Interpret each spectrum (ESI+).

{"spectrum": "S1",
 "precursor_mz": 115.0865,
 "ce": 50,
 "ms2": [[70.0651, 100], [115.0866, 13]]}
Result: Composition C5H11N2O+; not identified further. Elutes at 14.1 min.
Ranked candidates: 3-aminopiperidin-2-one, NC1CCCNC1=O as [M+H]+ 27% | Ornithine, NCCCC(N)C(=O)O as [M+H-H2O]+ 27% | prolinamide, NC(=O)C1CCCN1 as [M+H]+ 7% | none of these 39%
Peak assignments: 115.0866 precursor | 70.0651 C4H8N+

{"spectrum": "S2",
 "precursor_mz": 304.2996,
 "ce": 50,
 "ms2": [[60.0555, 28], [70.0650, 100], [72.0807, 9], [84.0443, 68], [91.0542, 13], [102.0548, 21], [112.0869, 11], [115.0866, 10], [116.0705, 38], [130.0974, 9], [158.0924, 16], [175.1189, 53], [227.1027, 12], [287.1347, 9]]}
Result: [M]+ of C21H38N; a weak lead is Benzododecinium, CCCCCCCCCCCC[N+](C)(C)Cc1ccccc1 or something close to it. Much of the strong signal is not assigned to this ion. The spectrum may be mixed. Elutes at 14.1 min.

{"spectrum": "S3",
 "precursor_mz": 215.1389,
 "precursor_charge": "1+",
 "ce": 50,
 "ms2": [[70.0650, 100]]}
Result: Likely H-Pro-Val-OH, CC(C)C(NC(=O)C1CCCN1)C(=O)O or a close isomer (C10H18N2O3, [M+H]+). Elutes at 14.2 min.
Ranked candidates for C10H18N2O3 [M+H]+: H-Pro-Val-OH, CC(C)C(NC(=O)C1CCCN1)C(=O)O 78% | none of these 22%
Peak assignments: 70.0650 C4H8N+

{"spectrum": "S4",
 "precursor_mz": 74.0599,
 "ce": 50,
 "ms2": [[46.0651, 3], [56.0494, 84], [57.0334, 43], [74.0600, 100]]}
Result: Composition C3H8NO+; not identified further. Possibly formed in the source. Elutes at 14.2 min.
Peak assignments: 74.0600 precursor | 57.0334 C3H5O+ | 56.0494 C3H6N+ | 46.0651 C2H8N+

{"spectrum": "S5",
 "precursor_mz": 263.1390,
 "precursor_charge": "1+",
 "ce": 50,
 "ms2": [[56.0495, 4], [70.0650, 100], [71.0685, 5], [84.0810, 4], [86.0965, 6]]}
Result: Likely Prolylyphenylalanine, O=C(O)C(Cc1ccccc1)NC(=O)C1CCCN1 or a close isomer (C14H18N2O3, [M+H]+). Class: Carboxylic acids and derivatives. Elutes at 14.2 min.
Ranked candidates for C14H18N2O3 [M+H]+: Prolylyphenylalanine, O=C(O)C(Cc1ccccc1)NC(=O)C1CCCN1 35% | none of these 65%
Peak assignments: 86.0965 C5H12N+ | 84.0810 C5H10N+ | 70.0650 C4H8N+ | 56.0495 C3H6N+

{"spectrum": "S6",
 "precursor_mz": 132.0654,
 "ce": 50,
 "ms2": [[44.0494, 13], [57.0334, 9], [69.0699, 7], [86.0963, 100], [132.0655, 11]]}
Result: Composition C5H10NO3+; not identified further. Much of the strong signal is not assigned to this ion. The spectrum may be mixed. Elutes at 14.2 min.

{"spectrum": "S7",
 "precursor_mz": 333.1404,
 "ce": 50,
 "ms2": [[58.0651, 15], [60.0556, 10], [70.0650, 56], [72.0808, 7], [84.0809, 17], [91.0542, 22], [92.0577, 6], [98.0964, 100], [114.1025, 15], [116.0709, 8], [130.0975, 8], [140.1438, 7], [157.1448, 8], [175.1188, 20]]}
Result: Tentative formulas, best first: C12H21N4O7+ 0.89. Top candidate: [M+H]+ of C12H20N4O7. Assuming C12H21N4O7+: peaks explained: 175.1188 C6H15N4O2+, 157.1448 C7H17N4+, 140.1438 C9H18N+, 130.0975 C5H12N3O+, 116.0709 C5H10NO2+, 114.1025 C5H12N3+, 98.0964 C6H12N+, 91.0542 C7H7+, 84.0809 C5H10N+, 72.0808 C4H10N+, 70.0650 C4H8N+, 58.0651 C3H8N+. Elutes at 14.2 min.

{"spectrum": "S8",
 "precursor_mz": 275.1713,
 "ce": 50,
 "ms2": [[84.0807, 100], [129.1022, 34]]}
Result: [M+H]+ of C11H22N4O4; a weak lead is Lys-Gln, NCCCCC(N)C(=O)NC(CCC(N)=O)C(=O)O or something close to it. Class: Carboxylic acids and derivatives. Elutes at 14.2 min.
Ranked candidates for C11H22N4O4 [M+H]+: Lys-Gln, NCCCCC(N)C(=O)NC(CCC(N)=O)C(=O)O 60% | none of these 40%
Peak assignments: 129.1022 C6H13N2O+ | 84.0807 C5H10N+

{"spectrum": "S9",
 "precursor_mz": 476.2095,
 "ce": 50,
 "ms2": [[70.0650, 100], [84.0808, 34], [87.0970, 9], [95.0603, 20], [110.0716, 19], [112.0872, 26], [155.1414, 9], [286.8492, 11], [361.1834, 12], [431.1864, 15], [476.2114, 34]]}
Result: Fragments with one fitting formula: 112.0872 C5H10N3+, 110.0716 C5H8N3+, 95.0603 C5H7N2+, 84.0808 C5H10N+, 70.0650 C4H8N+. Often a marker: 110.0716 (histidine immonium), 84.0808 (lysine or pipecolate immonium), 70.0650 (proline immonium); isomers are possible. Tentative formulas, best first: C17H30N7O9+ 0.13. Elutes at 14.2 min.

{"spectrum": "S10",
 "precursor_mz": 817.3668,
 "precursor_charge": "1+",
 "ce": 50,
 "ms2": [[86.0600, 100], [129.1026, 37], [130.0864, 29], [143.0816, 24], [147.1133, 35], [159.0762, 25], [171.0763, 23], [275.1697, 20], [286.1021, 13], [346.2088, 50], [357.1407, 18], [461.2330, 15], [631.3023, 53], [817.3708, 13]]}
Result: Tentative composition C32H53N10O15+. Elutes at 14.2 min.
Peak assignments: 817.3708 precursor | 286.1021 C9H14N6O5+• | 171.0763 C7H11N2O3+ | 159.0762 C6H11N2O3+ | 147.1133 C6H15N2O2+ | 143.0816 C6H11N2O2+ | 130.0864 C6H12NO2+ | 129.1026 C6H13N2O+ | 86.0600 C4H8NO+

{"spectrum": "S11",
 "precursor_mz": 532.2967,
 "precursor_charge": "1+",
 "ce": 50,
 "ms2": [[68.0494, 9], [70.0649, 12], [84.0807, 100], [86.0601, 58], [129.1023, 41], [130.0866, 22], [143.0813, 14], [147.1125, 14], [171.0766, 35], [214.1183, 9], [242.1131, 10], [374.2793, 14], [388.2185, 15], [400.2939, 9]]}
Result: Fragments with one fitting formula: 171.0766 C7H11N2O3+, 147.1125 C6H15N2O2+, 143.0813 C6H11N2O2+, 130.0866 C6H12NO2+, 129.1023 C6H13N2O+, 86.0601 C4H8NO+, 84.0807 C5H10N+, 70.0649 C4H8N+, 68.0494 C4H6N+. Often a marker: 84.0807 (lysine or pipecolate immonium); isomers are possible. Tentative formulas, best first: C23H42N5O9+ 0.12. Elutes at 14.2 min.

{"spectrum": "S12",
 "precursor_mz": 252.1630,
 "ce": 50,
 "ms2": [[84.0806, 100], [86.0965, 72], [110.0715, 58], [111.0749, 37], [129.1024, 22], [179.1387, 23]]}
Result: Fragments with one fitting formula: 86.0965 C5H12N+. Often a marker: 86.0965 (leucine or isoleucine immonium); isomers are possible. Elutes at 14.2 min.

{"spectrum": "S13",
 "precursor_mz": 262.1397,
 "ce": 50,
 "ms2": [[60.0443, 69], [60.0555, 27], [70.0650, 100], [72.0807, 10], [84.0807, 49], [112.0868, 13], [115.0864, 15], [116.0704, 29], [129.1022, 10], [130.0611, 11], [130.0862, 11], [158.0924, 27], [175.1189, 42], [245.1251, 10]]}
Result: C10H20N3O5+; most likely C10H19N3O5 as [M+H]+. No structure assigned. Class: Carboxylic acids and derivatives. The spectrum may be mixed. Elutes at 14.2 min.
Peak assignments: 158.0924 C6H12N3O2+ | 130.0862 C6H12NO2+ | 130.0611 C4H8N3O2+ | 129.1022 C6H13N2O+ | 116.0704 C5H10NO2+ | 115.0864 C5H11N2O+ | 112.0868 C5H10N3+ | 84.0807 C5H10N+ | 72.0807 C4H10N+ | 70.0650 C4H8N+ | 60.0443 C2H6NO+

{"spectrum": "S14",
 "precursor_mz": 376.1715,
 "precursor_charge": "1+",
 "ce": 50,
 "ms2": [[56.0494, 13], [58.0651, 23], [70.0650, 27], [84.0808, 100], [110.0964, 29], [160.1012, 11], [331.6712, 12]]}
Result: Tentative formulas, best first: C15H26N3O8+ 0.68. Top candidate: [M+H]+ of C15H25N3O8. Assuming C15H26N3O8+: peaks explained: 110.0964 C7H12N+, 84.0808 C5H10N+, 70.0650 C4H8N+, 58.0651 C3H8N+, 56.0494 C3H6N+. Elutes at 14.2 min.

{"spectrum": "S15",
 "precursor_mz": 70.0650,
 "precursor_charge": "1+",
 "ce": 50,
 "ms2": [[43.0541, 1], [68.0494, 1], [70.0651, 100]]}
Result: Composition C4H8N+; not identified further. Elutes at 14.2 min.
Peak assignments: 70.0651 precursor | 43.0541 C3H7+

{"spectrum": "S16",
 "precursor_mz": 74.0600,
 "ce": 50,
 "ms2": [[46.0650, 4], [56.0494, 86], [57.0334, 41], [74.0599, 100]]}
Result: Composition C3H8NO+; not identified further. Possibly formed in the source. Elutes at 14.2 min.
Peak assignments: 74.0599 precursor | 57.0334 C3H5O+ | 56.0494 C3H6N+ | 46.0650 C2H8N+

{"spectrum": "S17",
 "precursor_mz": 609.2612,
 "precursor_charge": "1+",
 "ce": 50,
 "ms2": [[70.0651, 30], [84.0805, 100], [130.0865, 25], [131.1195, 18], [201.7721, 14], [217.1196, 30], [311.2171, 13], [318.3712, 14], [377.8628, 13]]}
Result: Fragments with one fitting formula: 130.0865 C6H12NO2+, 84.0805 C5H10N+, 70.0651 C4H8N+. Often a marker: 84.0805 (lysine or pipecolate immonium), 70.0651 (proline immonium); isomers are possible. Elutes at 14.3 min.

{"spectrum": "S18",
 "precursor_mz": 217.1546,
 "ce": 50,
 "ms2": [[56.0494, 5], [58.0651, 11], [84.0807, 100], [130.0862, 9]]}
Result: Tentatively N2-acetyl,N6,N6-dimethyllysine, CC(=O)NC(CCCCN(C)C)C(=O)O (C10H20N2O3, [M+H]+). The spectrum may be mixed. Elutes at 14.3 min.
Ranked candidates for C10H20N2O3 [M+H]+: N2-acetyl,N6,N6-dimethyllysine, CC(=O)NC(CCCCN(C)C)C(=O)O 67% | none of these 33%
Peak assignments: 130.0862 C6H12NO2+ | 84.0807 C5H10N+ | 58.0651 C3H8N+ | 56.0494 C3H6N+

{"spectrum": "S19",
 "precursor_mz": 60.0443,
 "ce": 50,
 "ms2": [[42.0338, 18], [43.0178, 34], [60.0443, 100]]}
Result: Composition C2H6NO+; not identified further. Class: Carboximidic acids and derivatives. Possibly formed in the source. Elutes at 14.3 min.
Peak assignments: 60.0443 precursor | 43.0178 C2H3O+ | 42.0338 C2H4N+

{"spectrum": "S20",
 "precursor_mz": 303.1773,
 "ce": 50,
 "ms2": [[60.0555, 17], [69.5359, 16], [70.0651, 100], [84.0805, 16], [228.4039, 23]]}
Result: Composition C11H23N6O4+; not identified further. Elutes at 14.3 min.
Peak assignments: 84.0805 C5H10N+ | 70.0651 C4H8N+

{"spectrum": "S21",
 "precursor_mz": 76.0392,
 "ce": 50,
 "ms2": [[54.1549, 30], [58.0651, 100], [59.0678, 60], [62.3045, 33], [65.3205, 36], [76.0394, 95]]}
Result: Tentative composition C2H6NO2+. Much of the strong signal is not assigned to this ion. Elutes at 14.3 min.

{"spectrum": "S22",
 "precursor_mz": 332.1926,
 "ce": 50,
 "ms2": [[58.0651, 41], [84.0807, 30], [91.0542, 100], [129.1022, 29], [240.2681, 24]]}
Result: Tentative formulas, best first: C13H26N5O5+ 0.72. Top candidate: [M+H]+ of C13H25N5O5. Assuming C13H26N5O5+: fragments: 129.1022 C6H13N2O+, 91.0542 C7H7+, 84.0807 C5H10N+, 58.0651 C3H8N+. The spectrum may be mixed. Elutes at 14.3 min.

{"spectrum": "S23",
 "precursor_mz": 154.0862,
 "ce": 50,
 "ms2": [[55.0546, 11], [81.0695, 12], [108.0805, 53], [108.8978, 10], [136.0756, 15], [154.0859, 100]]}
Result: C8H12NO2+; most likely C8H11NO2 as [M+H]+. No structure assigned. Elutes at 14.3 min.
Ranked candidates for C8H11NO2 [M+H]+: 3-isocyano-4,5,5-trimethyloxolan-2-one, [C-]#[N+]C1C(=O)OC(C)(C)C1C 8% | 3-propylidene-Delta1-pyrroline-5-carboxylic acid, CCC=C1C=NC(C(=O)O)C1 3% | none of these 89%
Peak assignments: 154.0859 precursor | 136.0756 C8H10NO+ | 108.0805 C7H10N+ | 81.0695 C6H9+ | 55.0546 C4H7+

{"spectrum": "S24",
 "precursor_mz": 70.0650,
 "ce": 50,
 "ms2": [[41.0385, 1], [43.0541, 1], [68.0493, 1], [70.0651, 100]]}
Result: Composition C4H8N+; not identified further. Elutes at 14.3 min.
Peak assignments: 70.0651 precursor | 43.0541 C3H7+ | 41.0385 C3H5+

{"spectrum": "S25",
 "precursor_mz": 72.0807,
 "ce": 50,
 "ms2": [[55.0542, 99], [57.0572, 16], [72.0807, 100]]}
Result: Composition C4H10N+; not identified further. Possibly formed in the source. Elutes at 14.3 min.
Peak assignments: 72.0807 precursor | 55.0542 C4H7+

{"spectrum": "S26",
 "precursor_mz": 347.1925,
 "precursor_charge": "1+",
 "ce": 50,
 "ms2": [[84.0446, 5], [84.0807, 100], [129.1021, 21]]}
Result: C14H27N4O6+; most likely C14H26N4O6 as [M+H]+. No structure assigned. Elutes at 14.3 min.
Ranked candidates for C14H26N4O6 [M+H]+: Lys-Glu-Ala, CC(NC(=O)C(CCC(=O)O)NC(=O)C(N)CCCCN)C(=O)O 27% | Glu-Lys-Ala, CC(NC(=O)C(CCCCN)NC(=O)C(N)CCC(=O)O)C(=O)O 6% | none of these 67%
Peak assignments: 129.1021 C6H13N2O+ | 84.0807 C5H10N+ | 84.0446 C4H6NO+

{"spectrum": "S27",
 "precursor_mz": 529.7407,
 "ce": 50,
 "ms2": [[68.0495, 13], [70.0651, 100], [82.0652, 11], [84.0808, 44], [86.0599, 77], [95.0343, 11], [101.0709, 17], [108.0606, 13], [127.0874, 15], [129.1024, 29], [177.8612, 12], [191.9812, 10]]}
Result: Fragments with one fitting formula: 129.1024 C6H13N2O+, 101.0709 C4H9N2O+, 86.0599 C4H8NO+, 84.0808 C5H10N+, 82.0652 C5H8N+, 70.0651 C4H8N+, 68.0495 C4H6N+. Often a marker: 84.0808 (lysine or pipecolate immonium), 70.0651 (proline immonium); isomers are possible. Elutes at 14.3 min.

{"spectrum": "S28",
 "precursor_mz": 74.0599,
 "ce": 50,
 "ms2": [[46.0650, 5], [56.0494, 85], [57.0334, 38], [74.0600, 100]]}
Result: Composition C3H8NO+; not identified further. Possibly formed in the source. Elutes at 14.3 min.
Peak assignments: 74.0600 precursor | 57.0334 C3H5O+ | 56.0494 C3H6N+ | 46.0650 C2H8N+

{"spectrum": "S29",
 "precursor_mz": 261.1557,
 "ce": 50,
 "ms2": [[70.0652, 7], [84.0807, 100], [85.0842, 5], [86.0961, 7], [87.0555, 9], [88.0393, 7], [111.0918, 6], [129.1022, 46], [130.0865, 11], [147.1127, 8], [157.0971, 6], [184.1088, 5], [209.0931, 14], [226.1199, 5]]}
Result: [M+H]+ of C10H20N4O4; a weak lead is Asparaginyl-Lysine, NCCCCC(NC(=O)C(N)CC(N)=O)C(=O)O or something close to it. Class: Carboxylic acids and derivatives. Elutes at 14.3 min.
Ranked candidates for C10H20N4O4 [M+H]+: Asparaginyl-Lysine, NCCCCC(NC(=O)C(N)CC(N)=O)C(=O)O 66% | none of these 34%
Peak assignments: 184.1088 C8H14N3O2+ | 157.0971 C7H13N2O2+ | 147.1127 C6H15N2O2+ | 130.0865 C6H12NO2+ | 129.1022 C6H13N2O+ | 111.0918 C6H11N2+ | 88.0393 C3H6NO2+ | 87.0555 C3H7N2O+ | 86.0961 C5H12N+ | 84.0807 C5H10N+ | 70.0652 C4H8N+

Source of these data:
Species: Escherichia coli
Acquired on: Thermo Orbitrap Exploris 240
Run details: time: 0 h; material: culture supernatant; strain: clinical isolate; dose: 4x MIC
Project: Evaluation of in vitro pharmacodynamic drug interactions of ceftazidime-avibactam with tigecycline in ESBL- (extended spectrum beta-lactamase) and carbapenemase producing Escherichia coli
